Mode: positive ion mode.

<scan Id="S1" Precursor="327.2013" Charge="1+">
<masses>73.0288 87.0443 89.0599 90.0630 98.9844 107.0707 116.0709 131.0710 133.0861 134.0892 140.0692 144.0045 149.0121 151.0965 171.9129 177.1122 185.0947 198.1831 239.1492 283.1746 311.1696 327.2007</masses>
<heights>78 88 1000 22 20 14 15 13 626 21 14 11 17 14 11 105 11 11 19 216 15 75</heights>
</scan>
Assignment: Tentatively heptaethylene glycol, OCCOCCOCCOCCOCCOCCOCCO (C14H30O8, [M+H]+). Likely class: Organooxygen compounds. Estimated probability 0.59. tR 0.8 min.
Structure candidates for C14H30O8 [M+H]+, most likely first: heptaethylene glycol, OCCOCCOCCOCCOCCOCCOCCO: 0.59; other: 0.41
Peak formulas, by exact mass: 73.0288 C3H5O2+; 87.0443 C4H7O2+; 89.0599 C4H9O2+; 133.0861 C6H13O3+; 177.1122 C8H17O4+; 283.1746 C12H27O7+ loss of C2H4O; 327.2007 C14H31O8+ (precursor)

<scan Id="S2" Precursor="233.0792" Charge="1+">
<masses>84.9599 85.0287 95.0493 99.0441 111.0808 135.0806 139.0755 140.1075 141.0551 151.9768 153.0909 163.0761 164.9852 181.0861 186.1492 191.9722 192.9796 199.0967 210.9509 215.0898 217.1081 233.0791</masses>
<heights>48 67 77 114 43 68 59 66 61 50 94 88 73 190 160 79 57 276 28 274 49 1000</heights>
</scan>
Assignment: Best ion formula, uncertain: C11H14NaO4+. This scan alone may not settle the call. tR 0.8 min.

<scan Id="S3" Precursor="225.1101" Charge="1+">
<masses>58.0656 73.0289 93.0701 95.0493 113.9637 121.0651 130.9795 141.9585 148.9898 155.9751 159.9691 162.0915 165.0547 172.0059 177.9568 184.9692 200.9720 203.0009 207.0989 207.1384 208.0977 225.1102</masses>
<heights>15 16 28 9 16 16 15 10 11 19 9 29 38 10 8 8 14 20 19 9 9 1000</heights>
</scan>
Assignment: Likely formula C10H18O4 ([M+Na]+, ion C10H18NaO4+). tR 0.8 min.

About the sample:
Organism: Homo sapiens
MS platform: Q Exactive
Material: feces
Method: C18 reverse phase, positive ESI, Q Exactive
Time: day 3
Extract: ethanol-water (9:1)
Accession: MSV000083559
